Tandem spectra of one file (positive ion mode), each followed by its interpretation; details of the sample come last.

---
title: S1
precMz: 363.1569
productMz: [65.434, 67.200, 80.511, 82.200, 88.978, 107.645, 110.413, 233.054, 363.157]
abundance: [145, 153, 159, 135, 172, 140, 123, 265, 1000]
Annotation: Tentative composition C21H24NaO4+. Another ion of the same compound would help confirm this. Much of the strong signal is not assigned to this ion. The spectrum may be mixed. RT 24.0 min. Energy setting: 23.

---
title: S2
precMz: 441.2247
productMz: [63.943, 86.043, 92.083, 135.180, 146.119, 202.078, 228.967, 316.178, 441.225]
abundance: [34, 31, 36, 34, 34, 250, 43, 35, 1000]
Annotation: Tentative composition C24H34NaO6+. RT 24.0 min. Energy setting: 23.
Peak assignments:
  441.225 = C24H34NaO6+ (precursor)
  202.078 = C16H10+•
Possible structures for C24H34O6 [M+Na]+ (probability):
  COCC(Cc1ccc(OC)c(OC)c1)C(COC)Cc1ccc(OC)c(OC)c1, p=30%
  something else, p=70%

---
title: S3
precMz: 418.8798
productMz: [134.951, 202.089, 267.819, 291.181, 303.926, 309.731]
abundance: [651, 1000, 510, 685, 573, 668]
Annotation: Reads as inorganic or metal-containing ion. The spectrum may be mixed. RT 24.0 min. Energy setting: 23.

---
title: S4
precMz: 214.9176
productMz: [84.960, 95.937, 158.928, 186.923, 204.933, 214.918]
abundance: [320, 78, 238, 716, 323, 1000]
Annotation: Reads as inorganic or metal-containing ion. RT 24.1 min. Energy setting: 23.

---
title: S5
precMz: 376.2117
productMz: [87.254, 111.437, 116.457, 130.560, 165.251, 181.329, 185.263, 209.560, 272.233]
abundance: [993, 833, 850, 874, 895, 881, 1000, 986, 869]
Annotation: Tentative composition C21H30NO5+. Another ion of the same compound would help confirm this. Much of the strong signal is not assigned to this ion. RT 24.1 min. Energy setting: 23.

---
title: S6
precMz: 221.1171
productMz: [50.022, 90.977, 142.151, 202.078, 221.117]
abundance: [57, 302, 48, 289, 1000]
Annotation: Tentative composition C13H17O3+. Possibly formed in the source. RT 23.9 min. Energy setting: 23.

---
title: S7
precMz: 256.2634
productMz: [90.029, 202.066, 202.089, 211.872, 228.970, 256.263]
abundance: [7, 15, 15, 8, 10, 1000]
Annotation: Tentative composition C16H34NO+. RT 24.1 min. Energy setting: 23.

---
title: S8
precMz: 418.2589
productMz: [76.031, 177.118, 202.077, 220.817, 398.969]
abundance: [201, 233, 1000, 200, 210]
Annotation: Tentative composition C24H36NO5+. A better scan would help confirm this. RT 24.0 min. Energy setting: 23.
Peak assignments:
  202.077 = C16H10+•
  76.031 = C6H4+•
Possible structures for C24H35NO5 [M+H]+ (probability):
  Decoquinate, CCCCCCCCCCOc1cc2c(O)c(C(=O)OCC)cnc2cc1OCC, p=30%
  something else, p=70%

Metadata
Species: Homo sapiens
Acquired on: Thermo Orbitrap Exploris 240
Material: cultured fibroblast cells
Strain: HFF-hTERT fibroblasts
Time: 72 hours post infection
Treatment: mock infection
Sample: chromatography: Reversed phase; Phenomenex Kinetex C18 (100 x 2.1mm,2.6um)
Title: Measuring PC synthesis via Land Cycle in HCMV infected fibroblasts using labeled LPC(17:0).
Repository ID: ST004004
